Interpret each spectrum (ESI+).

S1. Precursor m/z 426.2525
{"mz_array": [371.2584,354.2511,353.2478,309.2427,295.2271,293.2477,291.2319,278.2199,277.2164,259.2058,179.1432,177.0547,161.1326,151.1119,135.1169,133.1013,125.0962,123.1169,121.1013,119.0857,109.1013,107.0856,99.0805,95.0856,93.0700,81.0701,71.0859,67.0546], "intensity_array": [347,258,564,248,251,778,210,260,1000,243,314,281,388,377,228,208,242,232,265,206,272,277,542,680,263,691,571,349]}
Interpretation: By mass alone: 161.1326 C12H17+, 151.1119 C10H15O+, 135.1169 C10H15+, 133.1013 C10H13+, 125.0962 C8H13O+, 123.1169 C9H15+, 119.0857 C9H11+, 109.1013 C8H13+, 107.0856 C8H11+, 99.0805 C6H11O+, 95.0856 C7H11+, 93.0700 C7H9+, 81.0701 C6H9+, 71.0859 C5H11+, 67.0546 C5H7+. No confident formula. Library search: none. Elutes at 222 s.

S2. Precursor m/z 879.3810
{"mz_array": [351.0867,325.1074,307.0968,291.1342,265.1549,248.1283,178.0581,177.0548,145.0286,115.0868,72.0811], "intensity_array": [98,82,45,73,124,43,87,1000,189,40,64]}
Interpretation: Tentative composition C48H55N4O12+. Elutes at 222 s.
Peak formulas, by exact mass: m/z 351.0867 C20H15O6+ | m/z 325.1074 C19H17O5+ | m/z 307.0968 C19H15O4+ | m/z 291.1342 C15H19N2O4+ | m/z 265.1549 C14H21N2O3+ | m/z 248.1283 C14H18NO3+ | m/z 177.0548 C10H9O3+ | m/z 145.0286 C9H5O2+ | m/z 115.0868 C5H11N2O+ | m/z 72.0811 C4H10N+

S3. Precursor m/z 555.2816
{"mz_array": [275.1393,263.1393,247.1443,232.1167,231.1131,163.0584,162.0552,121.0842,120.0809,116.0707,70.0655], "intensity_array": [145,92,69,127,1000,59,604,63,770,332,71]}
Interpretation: Tentative composition C29H39N4O7+. Elutes at 223 s.
Peak formulas, by exact mass: m/z 275.1393 C15H19N2O3+ | m/z 263.1393 C14H19N2O3+ | m/z 247.1443 C14H19N2O2+ | m/z 231.1131 C13H15N2O2+ | m/z 162.0552 C9H8NO2+ | m/z 120.0809 C8H10N+ | m/z 116.0707 C5H10NO2+ | m/z 70.0655 C4H8N+

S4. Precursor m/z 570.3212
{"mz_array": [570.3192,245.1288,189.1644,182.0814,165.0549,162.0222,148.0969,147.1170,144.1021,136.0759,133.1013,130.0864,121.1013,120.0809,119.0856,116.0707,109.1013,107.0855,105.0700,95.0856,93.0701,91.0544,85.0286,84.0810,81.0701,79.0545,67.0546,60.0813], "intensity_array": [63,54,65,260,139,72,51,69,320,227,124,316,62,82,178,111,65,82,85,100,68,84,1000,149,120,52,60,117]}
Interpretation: Ranked ion formulas (unconfirmed): C28H48N3O7S+ 0.62; C36H44NO5+ 0.31. Under C28H48N3O7S+: fragments: 245.1288 C14H17N2O2+, 189.1644 C14H21+, 182.0814 C9H12NO3+, 165.0549 C9H9O3+, 162.0222 C5H8NO3S+, 148.0969 C6H14NO3+, 147.1170 C11H15+, 144.1021 C7H14NO2+, 136.0759 C8H10NO+, 133.1013 C10H13+, 130.0864 C6H12NO2+, 120.0809 C8H10N+, 119.0856 C9H11+, 116.0707 C5H10NO2+, 109.1013 C8H13+, 107.0855 C8H11+, 105.0700 C8H9+, 95.0856 C7H11+, 93.0701 C7H9+, 91.0544 C7H7+, 85.0286 C4H5O2+, 84.0810 C5H10N+, 81.0701 C6H9+, 79.0545 C6H7+, 67.0546 C5H7+, 60.0813 C3H10N+. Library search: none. Elutes at 223 s.

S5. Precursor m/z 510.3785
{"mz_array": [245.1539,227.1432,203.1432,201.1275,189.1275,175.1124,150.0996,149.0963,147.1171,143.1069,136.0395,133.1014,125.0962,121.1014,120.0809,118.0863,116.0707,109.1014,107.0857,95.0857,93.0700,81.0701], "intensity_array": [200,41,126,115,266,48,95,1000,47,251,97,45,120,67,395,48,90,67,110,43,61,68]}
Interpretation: Tentative composition C29H52NO6+. Elutes at 223 s.
Peak formulas, by exact mass: m/z 245.1539 C16H21O2+ | m/z 227.1432 C16H19O+ | m/z 203.1432 C14H19O+ | m/z 201.1275 C14H17O+ | m/z 189.1275 C13H17O+ | m/z 175.1124 C12H15O+ | m/z 149.0963 C10H13O+ | m/z 147.1171 C11H15+ | m/z 143.1069 C8H15O2+ | m/z 133.1014 C10H13+ | m/z 125.0962 C8H13O+ | m/z 109.1014 C8H13+ | m/z 107.0857 C8H11+ | m/z 95.0857 C7H11+ | m/z 93.0700 C7H9+ | m/z 81.0701 C6H9+

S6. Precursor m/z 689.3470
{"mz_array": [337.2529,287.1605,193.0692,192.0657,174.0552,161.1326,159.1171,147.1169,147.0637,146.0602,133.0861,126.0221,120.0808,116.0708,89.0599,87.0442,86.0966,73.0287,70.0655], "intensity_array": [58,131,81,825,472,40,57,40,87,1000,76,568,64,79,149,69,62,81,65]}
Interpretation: By mass alone: 159.1171 C12H15+, 133.0861 C6H13O3+, 120.0808 C8H10N+, 116.0708 C5H10NO2+, 89.0599 C4H9O2+, 87.0442 C4H7O2+, 86.0966 C5H12N+, 73.0287 C3H5O2+, 70.0655 C4H8N+. No confident formula. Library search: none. Elutes at 224 s.

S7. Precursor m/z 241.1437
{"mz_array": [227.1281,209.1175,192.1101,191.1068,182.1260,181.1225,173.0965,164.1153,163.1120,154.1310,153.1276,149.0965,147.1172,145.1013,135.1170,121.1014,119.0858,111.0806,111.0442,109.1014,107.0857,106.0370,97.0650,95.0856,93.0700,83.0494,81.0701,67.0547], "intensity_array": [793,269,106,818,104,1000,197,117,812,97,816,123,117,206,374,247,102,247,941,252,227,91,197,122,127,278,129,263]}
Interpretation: Likely formula C13H20O4 ([M+H]+, ion C13H21O4+). Elutes at 224 s.
Peak formulas, by exact mass: m/z 227.1281 C12H19O4+ (CH2 lost) | m/z 209.1175 C12H17O3+ (CH4O lost) | m/z 191.1068 C12H15O2+ (CH6O2 lost) | m/z 181.1225 C11H17O2+ (C2H4O2 lost) | m/z 173.0965 C12H13O+ (CH8O3 lost) | m/z 163.1120 C11H15O+ (C2H6O3 lost) | m/z 153.1276 C10H17O+ (C3H4O3 lost) | m/z 149.0965 C10H13O+ (C3H8O3 lost) | m/z 147.1172 C11H15+ (C2H6O4 lost) | m/z 145.1013 C11H13+ (C2H8O4 lost) | m/z 135.1170 C10H15+ (C3H6O4 lost) | m/z 119.0858 C9H11+ (C4H10O4 lost) | m/z 111.0806 C7H11O+ (C6H10O3 lost) | m/z 111.0442 C6H7O2+ (C7H14O2 lost) | m/z 109.1014 C8H13+ (C5H8O4 lost) | m/z 107.0857 C8H11+ (C5H10O4 lost) | m/z 97.0650 C6H9O+ (C7H12O3 lost) | m/z 95.0856 C7H11+ (C6H10O4 lost) | m/z 93.0700 C7H9+ (C6H12O4 lost) | m/z 83.0494 C5H7O+ (C8H14O3 lost) | m/z 81.0701 C6H9+ (C7H12O4 lost) | m/z 67.0547 C5H7+ (C8H14O4 lost)
Candidates for C13H20O4 [M+H]+, with the chance of each: 9% methyl 7-(3-hydroxy-5-oxocyclopenten-1-yl)heptanoate, COC(=O)CCCCCCC1=CC(O)CC1=O | 9% methyl 7-(2,5-dioxocyclopentyl)heptanoate, COC(=O)CCCCCCC1C(=O)CCC1=O | 4% methyl 7-(2-methyl-5-oxo-2H-furan-4-yl)heptanoate, COC(=O)CCCCCCC1=CC(C)OC1=O | 4% methyl 7-(4-hydroxy-5-oxocyclopenten-1-yl)heptanoate, COC(=O)CCCCCCC1=CCC(O)C1=O | 74% none of these

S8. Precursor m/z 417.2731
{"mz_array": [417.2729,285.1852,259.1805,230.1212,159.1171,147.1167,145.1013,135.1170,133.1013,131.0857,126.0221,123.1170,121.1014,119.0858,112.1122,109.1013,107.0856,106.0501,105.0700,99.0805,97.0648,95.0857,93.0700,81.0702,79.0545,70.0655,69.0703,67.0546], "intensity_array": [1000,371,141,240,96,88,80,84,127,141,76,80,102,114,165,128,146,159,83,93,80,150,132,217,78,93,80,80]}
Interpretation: Tentative composition C22H38N2NaO4+. This ion alone may not settle the call. Elutes at 225 s.
Peak formulas, by exact mass: m/z 417.2729 C22H38N2NaO4+ precursor | m/z 285.1852 C19H25O2+ (C3H13N2NaO2 lost) | m/z 259.1805 C16H23N2O+ (C6H15NaO3 lost) | m/z 159.1171 C12H15+ | m/z 147.1167 C11H15+ | m/z 145.1013 C11H13+ | m/z 135.1170 C10H15+ | m/z 133.1013 C10H13+ | m/z 131.0857 C10H11+ | m/z 123.1170 C9H15+ | m/z 119.0858 C9H11+ | m/z 112.1122 C7H14N+ | m/z 109.1013 C8H13+ | m/z 107.0856 C8H11+ | m/z 106.0501 C3H8NO3+ | m/z 105.0700 C8H9+ | m/z 99.0805 C6H11O+ | m/z 97.0648 C6H9O+ | m/z 95.0857 C7H11+ | m/z 93.0700 C7H9+ | m/z 81.0702 C6H9+ | m/z 79.0545 C6H7+ | m/z 70.0655 C4H8N+ | m/z 69.0703 C5H9+ | m/z 67.0546 C5H7+

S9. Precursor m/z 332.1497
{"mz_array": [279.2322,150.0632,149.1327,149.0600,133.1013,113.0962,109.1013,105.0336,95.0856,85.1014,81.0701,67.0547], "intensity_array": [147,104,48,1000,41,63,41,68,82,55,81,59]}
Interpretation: Likely Diethylene glycol dibenzoate, O=C(OCCOCCOC(=O)c1ccccc1)c1ccccc1 or a close isomer (C18H18O5, [M+NH4]+). Likely class: Benzene and substituted derivatives. Elutes at 225 s.
Peak formulas, by exact mass: m/z 149.1327 C11H17+ (C7H5NO5 lost) | m/z 149.0600 C9H9O2+ (C9H13NO3 lost) | m/z 133.1013 C10H13+ (C8H9NO5 lost) | m/z 113.0962 C7H13O+ | m/z 109.1013 C8H13+ | m/z 105.0336 C7H5O+ | m/z 95.0856 C7H11+ | m/z 85.1014 C6H13+ | m/z 81.0701 C6H9+ | m/z 67.0547 C5H7+
Candidates for C18H18O5 [M+NH4]+, with the chance of each: 45% Diethylene glycol dibenzoate, O=C(OCCOCCOC(=O)c1ccccc1)c1ccccc1 | 55% none of these

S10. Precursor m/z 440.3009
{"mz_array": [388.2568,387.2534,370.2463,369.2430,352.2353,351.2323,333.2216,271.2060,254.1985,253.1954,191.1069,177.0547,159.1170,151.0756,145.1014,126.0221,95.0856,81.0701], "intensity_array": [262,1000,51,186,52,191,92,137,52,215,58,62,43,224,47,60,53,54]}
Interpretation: Tentative composition C24H42NO6+. Elutes at 226 s.
Peak formulas, by exact mass: m/z 387.2534 C24H35O4+ (2 H2O + NH3 lost) | m/z 369.2430 C24H33O3+ (H9NO3 lost) | m/z 351.2323 C24H31O2+ (H11NO4 lost) | m/z 191.1069 C12H15O2+ | m/z 177.0547 C10H9O3+ | m/z 159.1170 C12H15+ | m/z 151.0756 C9H11O2+ | m/z 145.1014 C11H13+ | m/z 95.0856 C7H11+ | m/z 81.0701 C6H9+

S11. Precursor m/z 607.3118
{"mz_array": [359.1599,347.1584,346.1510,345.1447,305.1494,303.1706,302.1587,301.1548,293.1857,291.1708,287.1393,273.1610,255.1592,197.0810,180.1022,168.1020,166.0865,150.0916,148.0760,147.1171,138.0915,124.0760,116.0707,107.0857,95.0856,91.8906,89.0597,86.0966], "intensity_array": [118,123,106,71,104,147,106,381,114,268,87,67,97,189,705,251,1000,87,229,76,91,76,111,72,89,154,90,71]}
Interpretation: Tentative composition C33H43N4O7+. Likely class: Tetrapyrroles and derivatives. This scan alone may not settle the call. Elutes at 227 s.
Peak formulas, by exact mass: m/z 359.1599 C19H23N2O5+ | m/z 345.1447 C18H21N2O5+ | m/z 305.1494 C16H21N2O4+ | m/z 303.1706 C17H23N2O3+ | m/z 301.1548 C17H21N2O3+ | m/z 293.1857 C16H25N2O3+ | m/z 291.1708 C16H23N2O3+ | m/z 287.1393 C16H19N2O3+ | m/z 273.1610 C16H21N2O2+ | m/z 255.1592 C14H23O4+ | m/z 197.0810 C10H13O4+ | m/z 180.1022 C10H14NO2+ | m/z 168.1020 C9H14NO2+ | m/z 166.0865 C9H12NO2+ | m/z 150.0916 C9H12NO+ | m/z 148.0760 C9H10NO+ | m/z 147.1171 C11H15+ | m/z 138.0915 C8H12NO+ | m/z 124.0760 C7H10NO+ | m/z 116.0707 C5H10NO2+ | m/z 107.0857 C8H11+ | m/z 95.0856 C7H11+ | m/z 86.0966 C5H12N+

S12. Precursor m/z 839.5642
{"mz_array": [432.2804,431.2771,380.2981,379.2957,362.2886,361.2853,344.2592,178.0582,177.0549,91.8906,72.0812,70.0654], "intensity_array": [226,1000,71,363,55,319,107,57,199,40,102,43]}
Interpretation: Tentative composition C48H80NaO10+. This ion alone may not settle the call. Elutes at 228 s.
Peak formulas, by exact mass: m/z 431.2771 C24H40NaO5+ | m/z 177.0549 C10H9O3+

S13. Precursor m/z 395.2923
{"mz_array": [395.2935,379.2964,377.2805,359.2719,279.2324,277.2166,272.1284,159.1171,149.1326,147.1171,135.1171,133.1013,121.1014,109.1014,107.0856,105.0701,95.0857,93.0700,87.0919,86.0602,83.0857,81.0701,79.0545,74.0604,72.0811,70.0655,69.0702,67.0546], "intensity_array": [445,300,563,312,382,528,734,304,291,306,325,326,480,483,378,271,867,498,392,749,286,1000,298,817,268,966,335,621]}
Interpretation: Mass differences fit 2 H2O to 359.2719. By mass alone: 159.1171 C12H15+, 149.1326 C11H17+, 147.1171 C11H15+, 135.1171 C10H15+, 133.1013 C10H13+, 109.1014 C8H13+, 107.0856 C8H11+, 105.0701 C8H9+, 95.0857 C7H11+, 93.0700 C7H9+, 87.0919 C4H11N2+, 86.0602 C4H8NO+, 83.0857 C6H11+, 81.0701 C6H9+, 79.0545 C6H7+, 74.0604 C3H8NO+, 72.0811 C4H10N+, 70.0655 C4H8N+, 69.0702 C5H9+, 67.0546 C5H7+. No confident formula. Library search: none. Elutes at 228 s.

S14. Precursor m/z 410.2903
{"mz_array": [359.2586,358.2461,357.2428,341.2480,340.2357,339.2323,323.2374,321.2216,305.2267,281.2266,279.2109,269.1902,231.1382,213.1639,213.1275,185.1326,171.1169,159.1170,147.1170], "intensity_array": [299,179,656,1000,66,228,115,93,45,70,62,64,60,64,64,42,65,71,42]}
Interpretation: Likely formula C23H36O5 ([M+NH4]+, ion C23H40NO5+). Elutes at 229 s.

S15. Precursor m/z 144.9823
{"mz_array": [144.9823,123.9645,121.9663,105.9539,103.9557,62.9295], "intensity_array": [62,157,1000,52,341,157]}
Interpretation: Reads as inorganic or metal-containing ion. Elutes at 229 s.

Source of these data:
Source: Mus musculus
MS platform: Q Exactive
Preparation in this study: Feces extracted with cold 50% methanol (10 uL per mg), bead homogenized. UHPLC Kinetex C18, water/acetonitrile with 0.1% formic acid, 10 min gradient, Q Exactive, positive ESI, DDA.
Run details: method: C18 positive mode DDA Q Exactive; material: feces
Title: Maternal Infant Mouse Antibiotics
Repository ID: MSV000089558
